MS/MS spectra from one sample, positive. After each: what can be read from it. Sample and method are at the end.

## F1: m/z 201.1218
83.086  0.07 C6H11+
86.097  0.62 C5H12N+
102.057  0.13
104.054  0.06
114.064  0.07
122.059  0.13 C7H8NO+
127.034  0.09
132.103  0.25
136.095  0.11
141.055  0.06 C7H9O3+
155.081  1.00 C7H11N2O2+
155.976  0.11
156.059  0.06
157.134  0.16 C8H17N2O+
157.988  0.07
158.133  0.08
159.945  0.07
160.031  0.10
169.105  0.07
174.134  0.06
178.113  0.06
179.080  0.08
180.108  0.09
183.099  0.11
184.081  0.08
185.087  0.12
185.129  0.08
193.036  0.07
Identity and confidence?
Tentative composition C9H17N2O3+. RT 50 s.

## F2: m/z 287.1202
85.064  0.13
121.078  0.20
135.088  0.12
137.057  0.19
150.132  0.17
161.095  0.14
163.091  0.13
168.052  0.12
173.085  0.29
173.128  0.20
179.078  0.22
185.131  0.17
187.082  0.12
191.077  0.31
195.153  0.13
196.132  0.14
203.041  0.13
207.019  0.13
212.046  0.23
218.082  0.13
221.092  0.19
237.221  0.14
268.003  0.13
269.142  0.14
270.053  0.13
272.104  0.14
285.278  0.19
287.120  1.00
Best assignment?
Tentative composition C10H20N2NaO6+. Another ion of the same compound would help confirm this. RT 54 s.

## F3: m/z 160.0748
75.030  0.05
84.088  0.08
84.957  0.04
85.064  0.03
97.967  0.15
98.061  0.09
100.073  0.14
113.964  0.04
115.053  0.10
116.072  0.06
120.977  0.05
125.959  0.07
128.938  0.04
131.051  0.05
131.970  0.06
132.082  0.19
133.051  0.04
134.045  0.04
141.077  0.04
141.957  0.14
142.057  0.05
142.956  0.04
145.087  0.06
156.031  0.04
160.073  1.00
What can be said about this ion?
Precursor loses CH3NO to 115.053. Small ions: 98.061 C5H8NO+. No formula scored well. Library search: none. RT 58 s.

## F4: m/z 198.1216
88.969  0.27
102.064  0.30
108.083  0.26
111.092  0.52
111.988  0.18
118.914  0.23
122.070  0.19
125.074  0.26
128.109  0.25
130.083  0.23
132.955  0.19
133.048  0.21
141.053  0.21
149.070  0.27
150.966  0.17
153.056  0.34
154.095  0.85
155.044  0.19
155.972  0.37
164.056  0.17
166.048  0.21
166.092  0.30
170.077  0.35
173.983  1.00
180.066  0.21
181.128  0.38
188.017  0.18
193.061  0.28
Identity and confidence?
No formula scored well. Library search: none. RT 59 s.

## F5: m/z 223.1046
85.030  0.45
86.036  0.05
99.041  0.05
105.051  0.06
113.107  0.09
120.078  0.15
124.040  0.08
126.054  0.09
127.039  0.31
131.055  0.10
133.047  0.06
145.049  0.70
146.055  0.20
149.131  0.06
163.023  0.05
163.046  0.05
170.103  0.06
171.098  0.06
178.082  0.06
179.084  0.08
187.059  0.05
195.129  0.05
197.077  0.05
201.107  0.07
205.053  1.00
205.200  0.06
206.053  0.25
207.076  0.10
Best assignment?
Small ions: 113.107 C6H13N2+. No formula scored well. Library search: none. RT 63 s.

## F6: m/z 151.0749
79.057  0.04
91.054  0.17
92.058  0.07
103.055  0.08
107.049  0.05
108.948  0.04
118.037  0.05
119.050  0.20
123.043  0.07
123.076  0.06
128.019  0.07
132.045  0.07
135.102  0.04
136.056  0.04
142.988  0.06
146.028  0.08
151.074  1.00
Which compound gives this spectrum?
The ion is C9H11O2+. RT 73 s.

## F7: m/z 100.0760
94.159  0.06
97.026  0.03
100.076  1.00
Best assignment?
Tentative composition C5H10NO+. May be an in-source fragment. RT 79 s.

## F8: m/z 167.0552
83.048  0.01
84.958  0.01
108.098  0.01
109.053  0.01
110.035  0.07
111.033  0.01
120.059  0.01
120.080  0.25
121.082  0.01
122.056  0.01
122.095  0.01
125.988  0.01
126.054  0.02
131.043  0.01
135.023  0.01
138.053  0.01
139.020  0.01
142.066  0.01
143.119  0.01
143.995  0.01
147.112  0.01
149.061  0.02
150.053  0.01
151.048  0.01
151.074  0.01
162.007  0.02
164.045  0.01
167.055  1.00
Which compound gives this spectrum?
Tentative composition C6H7N4O2+. This spectrum alone may not be enough to confirm it. RT 90 s.

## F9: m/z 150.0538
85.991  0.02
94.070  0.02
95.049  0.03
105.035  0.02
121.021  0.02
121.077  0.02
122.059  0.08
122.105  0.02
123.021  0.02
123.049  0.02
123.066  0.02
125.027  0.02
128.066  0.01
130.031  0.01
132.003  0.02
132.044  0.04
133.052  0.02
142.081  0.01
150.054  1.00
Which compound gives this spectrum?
Likely formula C8H7NO2 ([M+H]+, ion C8H8NO2+). RT 99 s.

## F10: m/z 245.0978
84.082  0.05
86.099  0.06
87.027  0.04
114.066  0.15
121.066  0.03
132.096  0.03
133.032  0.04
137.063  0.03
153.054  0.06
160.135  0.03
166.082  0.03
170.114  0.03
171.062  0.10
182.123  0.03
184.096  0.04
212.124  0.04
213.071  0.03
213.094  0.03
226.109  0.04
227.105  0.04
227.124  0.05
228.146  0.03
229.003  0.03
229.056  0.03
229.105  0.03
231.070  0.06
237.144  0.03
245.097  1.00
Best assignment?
Precursor loses CH4O to 213.071. Small ions: 121.066 C8H9O+, 84.082 C5H10N+. Often a marker: 84.082 (lysine or pipecolate immonium); isomers are possible. No formula scored well. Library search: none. RT 105 s.

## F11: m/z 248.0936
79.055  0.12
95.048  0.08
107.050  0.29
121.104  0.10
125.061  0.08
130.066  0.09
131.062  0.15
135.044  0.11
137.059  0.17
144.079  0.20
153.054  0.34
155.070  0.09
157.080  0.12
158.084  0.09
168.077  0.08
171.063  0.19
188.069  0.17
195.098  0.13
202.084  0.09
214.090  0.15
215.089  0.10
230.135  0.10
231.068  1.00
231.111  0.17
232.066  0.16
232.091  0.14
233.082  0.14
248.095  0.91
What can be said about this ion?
Precursor loses NH3 to 231.068. Small ions: 130.066 C9H8N+, 79.055 C6H7+. Ranked ion formulas (unconfirmed): C10H18NO4S+ (46% of fragment height). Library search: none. RT 107 s.

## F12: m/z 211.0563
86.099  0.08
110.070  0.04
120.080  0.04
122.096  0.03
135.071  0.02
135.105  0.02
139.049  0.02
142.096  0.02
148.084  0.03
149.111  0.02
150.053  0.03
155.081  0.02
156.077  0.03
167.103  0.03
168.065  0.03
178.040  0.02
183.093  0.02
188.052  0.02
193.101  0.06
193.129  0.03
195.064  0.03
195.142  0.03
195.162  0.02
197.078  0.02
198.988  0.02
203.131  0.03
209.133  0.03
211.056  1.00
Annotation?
No formula scored well. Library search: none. RT 108 s.

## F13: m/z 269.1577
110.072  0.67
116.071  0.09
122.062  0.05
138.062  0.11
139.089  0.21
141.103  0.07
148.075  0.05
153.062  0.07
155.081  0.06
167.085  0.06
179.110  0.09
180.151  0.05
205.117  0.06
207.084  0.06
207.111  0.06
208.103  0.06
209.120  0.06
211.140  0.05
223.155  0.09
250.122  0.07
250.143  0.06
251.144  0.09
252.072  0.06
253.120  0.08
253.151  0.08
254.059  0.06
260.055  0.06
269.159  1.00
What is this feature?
Small ions: 141.103 C7H13N2O+, 116.071 C5H10NO2+. No formula scored well. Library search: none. RT 112 s.

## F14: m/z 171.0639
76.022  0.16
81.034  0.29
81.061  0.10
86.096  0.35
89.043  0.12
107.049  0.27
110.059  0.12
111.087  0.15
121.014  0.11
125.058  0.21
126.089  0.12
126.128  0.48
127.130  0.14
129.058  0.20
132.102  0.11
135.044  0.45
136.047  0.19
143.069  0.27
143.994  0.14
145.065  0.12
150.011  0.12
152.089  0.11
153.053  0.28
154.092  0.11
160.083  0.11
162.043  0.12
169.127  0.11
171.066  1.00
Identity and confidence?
Precursor loses H2O to 153.053, CO to 143.069, 2 H2O to 135.044, CH2O2 + H2O to 107.049. No formula scored well. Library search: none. RT 112 s.

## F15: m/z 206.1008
95.090  0.04
105.069  0.03
111.044  0.07 C6H7O2+
117.057  0.05
118.064  0.04
125.058  0.05 C7H9O2+
129.054  0.48 C6H9O3+
130.064  0.03
132.043  0.09
135.042  0.12 C8H7O2+
136.075  0.03
143.070  0.05 C7H11O3+
146.059  0.30
153.054  0.04 C8H9O3+
159.087  0.05
160.039  0.09
160.838  0.03
170.043  0.04
171.065  0.46 C8H11O4+
174.094  0.04
178.050  0.30
187.059  0.07
187.078  0.04
187.097  0.03
188.069  0.74
189.074  1.00 C8H13O5+
190.071  0.05 C7H12NO5+
198.062  0.03
Annotation?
Likely formula C8H12O5 ([M+NH4]+, ion C8H16NO5+). RT 113 s.
Structure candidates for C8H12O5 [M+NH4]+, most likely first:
  2-[(2S,5R)-5-(carboxymethyl)oxolan-2-yl]acetic acid, O=C(O)CC1CCC(CC(=O)O)O1, p=0.27
  none of these, p=0.73

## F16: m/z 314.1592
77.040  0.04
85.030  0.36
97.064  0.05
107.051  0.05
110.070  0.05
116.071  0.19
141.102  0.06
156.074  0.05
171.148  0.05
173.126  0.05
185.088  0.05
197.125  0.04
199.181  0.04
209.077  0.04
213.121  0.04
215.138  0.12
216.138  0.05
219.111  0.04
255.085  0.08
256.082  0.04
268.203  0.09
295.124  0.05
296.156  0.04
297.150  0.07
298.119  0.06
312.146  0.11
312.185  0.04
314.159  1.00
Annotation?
Precursor loses C3H9N to 255.085. Small ions: 116.071 C5H10NO2+, 77.040 C6H5+. No formula scored well. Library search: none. RT 115 s.

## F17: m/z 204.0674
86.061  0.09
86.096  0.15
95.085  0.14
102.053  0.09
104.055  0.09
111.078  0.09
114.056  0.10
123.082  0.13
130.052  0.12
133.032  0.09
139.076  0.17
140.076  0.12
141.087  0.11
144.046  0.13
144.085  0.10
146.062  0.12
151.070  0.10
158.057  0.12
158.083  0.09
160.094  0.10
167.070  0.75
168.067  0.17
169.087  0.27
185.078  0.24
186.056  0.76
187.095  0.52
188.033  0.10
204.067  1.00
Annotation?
Precursor loses H2O to 186.056, C2H4O2 to 144.046. Small ions: 95.085 C7H11+, 86.096 C5H12N+. Often a marker: 86.096 (leucine or isoleucine immonium); isomers are possible. No formula scored well. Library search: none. RT 119 s.

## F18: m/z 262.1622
104.053  0.58
109.100  0.12 C8H13+
116.068  0.11
120.080  1.00 C8H10N+
123.115  0.78 C9H15+
124.121  0.09
130.084  0.11
138.088  0.08
139.073  0.06
151.114  0.09
168.076  0.06
169.121  0.27 C10H17O2+
170.126  0.06
183.098  0.06
185.074  0.06
191.104  0.06
215.136  0.16
216.120  0.10 C10H18NO4+
217.132  0.11
219.151  0.06
226.140  0.19
244.058  0.07
244.122  0.08
244.152  0.70 C12H22NO4+
245.081  0.17
245.152  0.12
246.117  0.08
262.160  0.16
Identity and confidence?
Tentative composition C12H24NO5+. RT 123 s.

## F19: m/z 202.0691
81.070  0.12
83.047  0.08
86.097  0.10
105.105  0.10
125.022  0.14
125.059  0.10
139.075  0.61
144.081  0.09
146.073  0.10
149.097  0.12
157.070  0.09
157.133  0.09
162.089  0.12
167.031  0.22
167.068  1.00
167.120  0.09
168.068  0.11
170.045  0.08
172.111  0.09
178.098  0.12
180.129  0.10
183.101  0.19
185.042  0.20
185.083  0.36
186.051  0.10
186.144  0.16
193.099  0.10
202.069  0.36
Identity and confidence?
Precursor loses NH3 to 185.042. Small ions: 144.081 C10H10N+. No formula scored well. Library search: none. RT 123 s.

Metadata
Species: Mus musculus
Instrument: maXis
Time: 5 months
Health: FVB, NASH driven HCC
Material: feces
Treatment: high-fat diet
Antibiotics: none
Method: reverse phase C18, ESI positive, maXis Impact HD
Strain: FVB
Extract: ethanol-water (9:1)
Dataset: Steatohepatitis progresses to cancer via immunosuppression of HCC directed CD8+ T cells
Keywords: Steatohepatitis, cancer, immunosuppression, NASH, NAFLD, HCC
